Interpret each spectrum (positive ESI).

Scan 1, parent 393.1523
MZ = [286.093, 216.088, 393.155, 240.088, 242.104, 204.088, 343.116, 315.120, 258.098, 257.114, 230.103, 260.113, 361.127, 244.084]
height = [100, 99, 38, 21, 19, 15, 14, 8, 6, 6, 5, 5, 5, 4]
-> Ion formula probably C16H21N6O6+. Observed at 2.9 min.
Possible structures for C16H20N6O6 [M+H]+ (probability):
  COC(=O)NC(C(=O)OC)C(O)Cc1c(C)nc2n(C)c3nc[nH]c3c(=O)n12, p=0.25
  COC(Cc1c(C)nc2n(C)c3nc[nH]c3c(=O)n12)C(NC(=O)CO)C(=O)O (in silico), p=0.03
  something else, p=0.72
Fragment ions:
  204.088: C9H10N5O+ (C7H11NO5 lost)
  216.088: C10H10N5O+ (C6H11NO5 lost)
  240.088: C12H10N5O+ (C4H11NO5 lost)
  242.104: C12H12N5O+ (C4H9NO5 lost)
  257.114: C11H17N2O5+ (C5H4N4O lost)
  260.113: C11H18NO6+ (C5H3N5 lost)
  286.093: C13H12N5O3+ (C3H9NO3 lost)
  315.120: C14H15N6O3+ (C2H6O3 lost)
  343.116: C15H15N6O4+ (CH6O2 lost)
  361.127: C15H17N6O5+ (CH4O lost)
  393.155: C16H21N6O6+ (precursor)

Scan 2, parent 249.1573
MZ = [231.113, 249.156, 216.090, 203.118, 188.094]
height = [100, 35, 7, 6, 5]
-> The ion is C12H22N2NaO2+. This ion alone may not settle the call. Much of the strong signal is not assigned to this ion. Observed at 2.9 min.

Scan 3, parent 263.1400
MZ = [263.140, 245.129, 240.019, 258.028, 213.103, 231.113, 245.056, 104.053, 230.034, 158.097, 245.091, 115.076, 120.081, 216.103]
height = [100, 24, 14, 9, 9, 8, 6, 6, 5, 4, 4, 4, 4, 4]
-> Ion formula probably C14H19N2O3+. Observed at 2.9 min.
Fragment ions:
  115.076: C6H11O2+ (C8H8N2O lost)
  120.081: C8H10N+ (C6H9NO3 lost)
  158.097: C11H12N+ (C3H7NO3 lost)
  213.103: C13H13N2O+ (CH6O2 lost)
  216.103: C13H14NO2+ (CH5NO lost)
  231.113: C13H15N2O2+ (CH4O lost)
  245.129: C14H17N2O2+ (H2O lost)
  263.140: C14H19N2O3+ (precursor)

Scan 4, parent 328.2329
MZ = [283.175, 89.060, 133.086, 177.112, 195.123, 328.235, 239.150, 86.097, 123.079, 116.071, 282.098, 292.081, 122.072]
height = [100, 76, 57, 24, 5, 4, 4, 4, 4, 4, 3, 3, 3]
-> Tentatively CCOCCOCCOCCOCCOCCOCCO (C14H30O7, [M+NH4]+). Observed at 2.9 min.
Possible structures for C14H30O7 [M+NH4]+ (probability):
  CCOCCOCCOCCOCCOCCOCCO, p=0.63
  something else, p=0.37
Fragment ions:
  89.060: C4H9O2+
  133.086: C6H13O3+ (C8H21NO4 lost)
  177.112: C8H17O4+ (C6H17NO3 lost)
  195.123: C8H19O5+ (C6H15NO2 lost)
  239.150: C10H23O6+ (C4H11NO lost)
  283.175: C12H27O7+ (C2H7N lost)
  328.235: C14H34NO7+ (precursor)

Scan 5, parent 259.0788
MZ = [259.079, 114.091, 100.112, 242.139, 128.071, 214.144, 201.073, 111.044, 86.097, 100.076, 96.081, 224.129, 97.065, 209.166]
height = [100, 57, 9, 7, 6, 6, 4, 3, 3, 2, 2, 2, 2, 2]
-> Ion formula probably C9H16NaO7+. This ion alone may not settle the call. Observed at 2.9 min.

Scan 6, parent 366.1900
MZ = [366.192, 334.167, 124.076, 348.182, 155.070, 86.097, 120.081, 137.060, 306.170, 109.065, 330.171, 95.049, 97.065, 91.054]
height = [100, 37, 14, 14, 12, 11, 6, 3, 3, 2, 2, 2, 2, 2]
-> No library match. Formula: undetermined. Fragments with one fitting formula: 155.070 C8H11O3+, 124.076 C7H10NO+, 120.081 C8H10N+, 109.065 C7H9O+, 97.065 C6H9O+, 95.049 C6H7O+, 91.054 C7H7+, 86.097 C5H12N+. Often a marker: 120.081 (phenylalanine immonium), 86.097 (leucine or isoleucine immonium); isomers are possible. Observed at 3.0 min.

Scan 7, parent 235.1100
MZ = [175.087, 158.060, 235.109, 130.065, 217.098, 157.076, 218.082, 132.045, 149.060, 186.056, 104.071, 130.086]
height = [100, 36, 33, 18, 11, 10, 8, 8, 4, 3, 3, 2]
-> Likely formula C12H14N2O3 ([M+H]+, ion C12H15N2O3+). Observed at 3.0 min.
Fragment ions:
  130.065: C9H8N+ (C3H7NO3 lost)
  132.045: C8H6NO+ (C4H9NO2 lost)
  149.060: C9H9O2+ (C3H6N2O lost)
  157.076: C10H9N2+ (C2H6O3 lost)
  158.060: C10H8NO+ (C2H7NO2 lost)
  175.087: C10H11N2O+ (C2H4O2 lost)
  217.098: C12H13N2O2+ (H2O lost)
  218.082: C12H12NO3+ (NH3 lost)
  235.109: C12H15N2O3+ (precursor)

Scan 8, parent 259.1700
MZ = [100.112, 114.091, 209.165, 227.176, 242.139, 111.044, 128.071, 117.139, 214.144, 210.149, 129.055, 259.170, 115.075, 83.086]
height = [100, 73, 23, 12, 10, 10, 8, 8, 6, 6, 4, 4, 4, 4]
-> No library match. Formula: undetermined. Fragments with one fitting formula: 117.139 C6H17N2+, 111.044 C6H7O2+, 100.112 C6H14N+. Observed at 3.0 min.

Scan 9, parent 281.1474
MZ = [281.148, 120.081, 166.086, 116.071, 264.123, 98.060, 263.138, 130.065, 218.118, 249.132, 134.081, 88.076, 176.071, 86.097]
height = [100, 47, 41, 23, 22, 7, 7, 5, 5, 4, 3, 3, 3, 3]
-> Likely formula C12H22N2O4 ([M+Na]+, ion C12H22N2NaO4+). This ion alone may not settle the call. Observed at 3.0 min.
Fragment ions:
  86.097: C5H12N+ (C7H10NNaO4 lost)
  88.076: C4H10NO+ (C8H12NNaO3 lost)
  98.060: C5H8NO+ (C7H14NNaO3 lost)
  116.071: C5H10NO2+ (C7H12NNaO2 lost)
  120.081: C8H10N+ (C4H12NNaO4 lost)
  130.065: C9H8N+ (C3H14NNaO4 lost)
  134.081: C5H12NO3+ (C7H10NNaO lost)
  166.086: C9H12NO2+ (C3H10NNaO2 lost)
  176.071: C10H10NO2+ (C2H12NNaO2 lost)
  281.148: C12H22N2NaO4+ (precursor)

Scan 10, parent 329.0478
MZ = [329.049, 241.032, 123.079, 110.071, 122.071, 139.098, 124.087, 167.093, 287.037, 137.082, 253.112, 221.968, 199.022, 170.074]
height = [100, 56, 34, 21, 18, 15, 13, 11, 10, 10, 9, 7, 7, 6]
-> The ion is C11H14NaO10+. This ion alone may not settle the call. Observed at 3.0 min.

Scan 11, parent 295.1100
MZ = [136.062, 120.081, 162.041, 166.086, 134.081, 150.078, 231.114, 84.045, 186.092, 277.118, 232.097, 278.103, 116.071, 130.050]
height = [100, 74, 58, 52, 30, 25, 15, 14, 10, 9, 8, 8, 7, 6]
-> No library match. Formula: undetermined. Fragments with one fitting formula: 162.041 C6H4N5O+, 150.078 C6H8N5+, 136.062 C5H6N5+, 134.081 C5H12NO3+, 130.050 C5H8NO3+, 120.081 C8H10N+, 116.071 C5H10NO2+, 84.045 C4H6NO+. Often a marker: 136.062 (protonated adenine), 120.081 (phenylalanine immonium); isomers are possible. Observed at 3.1 min.

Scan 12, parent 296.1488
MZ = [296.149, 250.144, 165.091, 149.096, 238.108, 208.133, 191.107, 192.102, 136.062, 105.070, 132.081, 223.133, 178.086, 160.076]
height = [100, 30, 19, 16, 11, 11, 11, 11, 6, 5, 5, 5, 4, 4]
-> Likely formula C15H21NO5 ([M+H]+, ion C15H22NO5+). Observed at 3.1 min.
Fragment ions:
  105.070: C8H9+ (C7H13NO5 lost)
  132.081: C9H10N+ (C6H12O5 lost)
  149.096: C10H13O+ (C5H9NO4 lost)
  160.076: C10H10NO+ (C5H12O4 lost)
  165.091: C10H13O2+ (C5H9NO3 lost)
  178.086: C10H12NO2+ (C5H10O3 lost)
  191.107: C12H15O2+ (C3H7NO3 lost)
  192.102: C11H14NO2+ (C4H8O3 lost)
  208.133: C12H18NO2+ (C3H4O3 lost)
  223.133: C13H19O3+ (C2H3NO2 lost)
  238.108: C12H16NO4+ (C3H6O lost)
  250.144: C14H20NO3+ (CH2O2 lost)
  296.149: C15H22NO5+ (precursor)

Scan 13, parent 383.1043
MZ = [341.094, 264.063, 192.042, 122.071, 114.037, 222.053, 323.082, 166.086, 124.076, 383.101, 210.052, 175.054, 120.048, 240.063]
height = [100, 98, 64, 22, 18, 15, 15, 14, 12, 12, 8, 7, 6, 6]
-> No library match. Formula: undetermined. Losses from the precursor: C2H2O to 341.094, C2H4O2 to 323.082. Fragments with one fitting formula: 124.076 C7H10NO+, 122.071 C6H8N3+. Observed at 3.1 min.

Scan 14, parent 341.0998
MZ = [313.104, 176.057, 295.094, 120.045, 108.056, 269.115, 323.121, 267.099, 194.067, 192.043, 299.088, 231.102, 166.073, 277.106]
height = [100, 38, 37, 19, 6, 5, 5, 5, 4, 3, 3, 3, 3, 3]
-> Tentatively Nc1nc2ncc(CN(C=O)c3ccc(C(=O)O)cc3)nc2c(=O)[nH]1 (C15H12N6O4, [M+H]+). Observed at 3.1 min.
Possible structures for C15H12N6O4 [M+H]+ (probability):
  Nc1nc2ncc(CN(C=O)c3ccc(C(=O)O)cc3)nc2c(=O)[nH]1, p=0.55
  Nc1nc2ncc(CNc3ccc(C(=O)C(=O)O)cc3)nc2c(=O)[nH]1, p=0.05
  something else, p=0.40
Fragment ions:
  108.056: C5H6N3+
  120.045: C7H6NO+
  176.057: C7H6N5O+ (C8H7NO3 lost)
  267.099: C13H11N6O+ (C2H2O3 lost)
  269.115: C13H13N6O+ (C2O3 lost)
  295.094: C14H11N6O2+ (CH2O2 lost)
  313.104: C14H13N6O3+ (CO lost)

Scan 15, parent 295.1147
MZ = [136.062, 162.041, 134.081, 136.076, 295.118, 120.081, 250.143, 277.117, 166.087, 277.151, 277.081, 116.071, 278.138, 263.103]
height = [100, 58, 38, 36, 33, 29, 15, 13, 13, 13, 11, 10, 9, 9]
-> Likely formula C11H14N6O4 ([M+H]+, ion C11H15N6O4+). Observed at 3.2 min.
Possible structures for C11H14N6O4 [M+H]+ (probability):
  NC(=O)Nc1ncnc2c1ncn2C1CC(O)C(CO)O1, p=0.09
  O=C(Nc1ncnc2nc[nH]c12)NC1COC(CO)C1O (in silico), p=0.03
  something else, p=0.88
Fragment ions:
  116.071: C5H10NO2+ (C6H5N5O2 lost)
  120.081: C8H10N+ (C3H5N5O4 lost)
  134.081: C5H12NO3+ (C6H3N5O lost)
  136.062: C5H6N5+ (C6H9NO4 lost)
  136.076: C8H10NO+ (C3H5N5O3 lost)
  162.041: C6H4N5O+ (C5H11NO3 lost)
  277.081: C11H11N5O4+•
  295.118: C11H15N6O4+ (precursor)

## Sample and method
Source: Pseudo-nitzschia hasleana
Instrument: Q-Exactive
Study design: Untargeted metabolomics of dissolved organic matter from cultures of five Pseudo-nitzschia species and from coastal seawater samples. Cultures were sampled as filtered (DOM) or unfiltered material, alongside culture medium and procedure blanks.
Material: culture dissolved organic matter
Extract: unfiltered
Dataset: Pseudonitzschia Metabolomes
